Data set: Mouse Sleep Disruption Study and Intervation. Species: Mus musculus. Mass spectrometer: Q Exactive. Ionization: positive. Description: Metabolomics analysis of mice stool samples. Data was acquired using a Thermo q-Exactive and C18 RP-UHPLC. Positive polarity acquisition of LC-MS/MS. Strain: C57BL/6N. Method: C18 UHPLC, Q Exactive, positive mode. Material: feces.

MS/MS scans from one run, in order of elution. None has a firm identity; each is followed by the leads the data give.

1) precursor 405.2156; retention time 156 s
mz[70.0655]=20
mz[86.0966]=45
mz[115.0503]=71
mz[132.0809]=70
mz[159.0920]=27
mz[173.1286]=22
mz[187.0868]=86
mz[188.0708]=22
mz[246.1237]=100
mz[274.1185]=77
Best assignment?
Fragments: 274.1185 C14H16N3O3+, 246.1237 C13H16N3O2+, 187.0868 C11H11N2O+, 115.0503 C4H7N2O2+. [M+H]+ of C20H28N4O5; a weak lead is CCC(C)C(NC(=O)C(Cc1c[nH]c2ccccc12)NC(=O)C(N)CO)C(=O)O or something close to it. Estimated probability 0.52.
Structure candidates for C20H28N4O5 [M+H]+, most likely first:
  CCC(C)C(NC(=O)C(Cc1c[nH]c2ccccc12)NC(=O)C(N)CO)C(=O)O: 14%
  CC(C)CC(NC(=O)C(Cc1c[nH]c2ccccc12)NC(=O)C(N)CO)C(=O)O: 10%
  other: 76%

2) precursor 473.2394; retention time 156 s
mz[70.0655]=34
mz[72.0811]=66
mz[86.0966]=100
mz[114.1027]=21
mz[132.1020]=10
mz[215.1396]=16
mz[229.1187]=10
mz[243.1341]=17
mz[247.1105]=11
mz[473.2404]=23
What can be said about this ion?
Likely formula C24H32N4O6 ([M+H]+, ion C24H33N4O6+). A better scan would help confirm this. Estimated probability 0.84.

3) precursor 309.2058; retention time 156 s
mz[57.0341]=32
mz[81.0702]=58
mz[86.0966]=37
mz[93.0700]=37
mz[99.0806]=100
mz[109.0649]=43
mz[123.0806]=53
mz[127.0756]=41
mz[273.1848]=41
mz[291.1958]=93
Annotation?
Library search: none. No confident formula. Neutral losses: H2O to 291.1958, 2 H2O to 273.1848. Fragments with one fitting formula: 93.0700 C7H9+, 86.0966 C5H12N+, 81.0702 C6H9+, 57.0341 C3H5O+.

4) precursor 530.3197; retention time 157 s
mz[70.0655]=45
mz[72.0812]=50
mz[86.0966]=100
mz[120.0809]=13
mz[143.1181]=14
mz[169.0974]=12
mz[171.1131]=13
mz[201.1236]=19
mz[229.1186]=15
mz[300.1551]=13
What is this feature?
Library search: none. No confident formula. Fragments with one fitting formula: 86.0966 C5H12N+, 72.0812 C4H10N+, 70.0655 C4H8N+.

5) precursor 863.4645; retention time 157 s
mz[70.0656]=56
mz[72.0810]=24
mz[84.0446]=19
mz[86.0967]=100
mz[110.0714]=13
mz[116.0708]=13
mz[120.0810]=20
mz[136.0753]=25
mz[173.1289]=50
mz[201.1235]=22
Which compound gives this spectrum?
Likely formula C42H64N8O10 ([M+Na]+, ion C42H64N8NaO10+). This ion alone may not settle the call. Estimated probability 0.74.

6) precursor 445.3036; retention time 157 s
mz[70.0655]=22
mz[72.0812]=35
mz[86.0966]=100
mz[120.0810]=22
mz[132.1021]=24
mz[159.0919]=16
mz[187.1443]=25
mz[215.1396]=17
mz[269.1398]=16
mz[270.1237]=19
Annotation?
Likely formula C21H40N4O6 ([M+H]+, ion C21H41N4O6+). A better scan would help confirm this. Estimated probability 0.85.

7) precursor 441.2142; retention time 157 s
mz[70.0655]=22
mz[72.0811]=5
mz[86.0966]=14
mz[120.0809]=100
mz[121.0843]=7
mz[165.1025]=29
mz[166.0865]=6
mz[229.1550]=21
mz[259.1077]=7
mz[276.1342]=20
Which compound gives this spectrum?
Assigned ions: 276.1342 C14H18N3O3+, 229.1550 C11H21N2O3+, 165.1025 C9H13N2O+, 70.0655 C4H8N+. [M+H]+ of C23H28N4O5; probably Phe-Gln-Phe, NC(=O)CCC(NC(=O)C(N)Cc1ccccc1)C(=O)NC(Cc1ccccc1)C(=O)O or a near isomer. Class: Polypeptides. Estimated probability 0.74.
Structure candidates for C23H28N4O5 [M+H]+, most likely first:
  Phe-Gln-Phe, NC(=O)CCC(NC(=O)C(N)Cc1ccccc1)C(=O)NC(Cc1ccccc1)C(=O)O: 74%
  other: 26%

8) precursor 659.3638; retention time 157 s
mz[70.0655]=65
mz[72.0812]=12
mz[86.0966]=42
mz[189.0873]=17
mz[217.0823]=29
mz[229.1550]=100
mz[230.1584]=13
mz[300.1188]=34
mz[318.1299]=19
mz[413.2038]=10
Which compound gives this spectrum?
Ion formula probably C29H51N6O11+. This spectrum alone may not be enough to confirm it. Estimated probability 0.60.

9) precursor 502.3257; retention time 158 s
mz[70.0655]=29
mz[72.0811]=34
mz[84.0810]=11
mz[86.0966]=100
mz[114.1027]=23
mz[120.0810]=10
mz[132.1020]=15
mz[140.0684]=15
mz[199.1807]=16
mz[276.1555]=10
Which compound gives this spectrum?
Likely formula C23H43N5O7 ([M+H]+, ion C23H44N5O7+). A better scan would help confirm this. Estimated probability 0.88.

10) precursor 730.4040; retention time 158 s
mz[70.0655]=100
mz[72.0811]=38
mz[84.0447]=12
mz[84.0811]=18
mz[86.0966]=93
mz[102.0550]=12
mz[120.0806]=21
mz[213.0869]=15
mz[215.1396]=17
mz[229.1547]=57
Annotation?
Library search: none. No confident formula. Fragments with one fitting formula: 86.0966 C5H12N+, 84.0811 C5H10N+, 84.0447 C4H6NO+, 72.0811 C4H10N+, 70.0655 C4H8N+.

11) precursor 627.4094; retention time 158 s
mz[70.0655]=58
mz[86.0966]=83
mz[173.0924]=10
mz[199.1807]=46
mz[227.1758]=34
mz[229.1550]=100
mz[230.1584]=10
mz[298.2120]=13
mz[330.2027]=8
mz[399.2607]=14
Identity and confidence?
Main product ions: 399.2607 C19H35N4O5+, 229.1550 C11H21N2O3+, 227.1758 C12H23N2O2+, 199.1807 C11H23N2O+, 86.0966 C5H12N+, 70.0655 C4H8N+. Ion formula probably C30H55N6O8+. Estimated probability 0.56.

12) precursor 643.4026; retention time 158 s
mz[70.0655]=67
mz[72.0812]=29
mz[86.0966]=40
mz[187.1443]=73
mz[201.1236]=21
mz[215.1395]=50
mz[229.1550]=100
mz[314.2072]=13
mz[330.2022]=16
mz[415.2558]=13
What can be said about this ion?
Peaks explained: 229.1550 C11H21N2O3+, 215.1395 C10H19N2O3+, 187.1443 C9H19N2O2+, 70.0655 C4H8N+. Likely formula C30H54N6O9 ([M+H]+, ion C30H55N6O9+). Estimated probability 0.80.

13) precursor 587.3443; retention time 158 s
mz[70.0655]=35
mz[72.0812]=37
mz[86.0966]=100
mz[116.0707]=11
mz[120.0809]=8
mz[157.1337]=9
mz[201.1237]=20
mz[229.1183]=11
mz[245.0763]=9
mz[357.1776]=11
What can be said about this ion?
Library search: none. No confident formula. Fragments with one fitting formula: 116.0707 C5H10NO2+, 86.0966 C5H12N+, 72.0812 C4H10N+, 70.0655 C4H8N+.

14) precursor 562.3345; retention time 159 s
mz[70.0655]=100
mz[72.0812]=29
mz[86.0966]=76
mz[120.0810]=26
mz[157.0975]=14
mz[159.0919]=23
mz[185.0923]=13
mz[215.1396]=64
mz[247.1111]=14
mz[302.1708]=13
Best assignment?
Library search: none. No confident formula. Fragments with one fitting formula: 159.0919 C10H11N2+, 86.0966 C5H12N+, 72.0812 C4H10N+, 70.0655 C4H8N+.

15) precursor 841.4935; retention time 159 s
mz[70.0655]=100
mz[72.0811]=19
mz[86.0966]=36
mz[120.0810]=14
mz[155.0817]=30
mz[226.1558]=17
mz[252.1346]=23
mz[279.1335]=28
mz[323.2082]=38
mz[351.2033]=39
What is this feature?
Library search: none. No confident formula. Fragments with one fitting formula: 86.0966 C5H12N+, 72.0811 C4H10N+, 70.0655 C4H8N+.
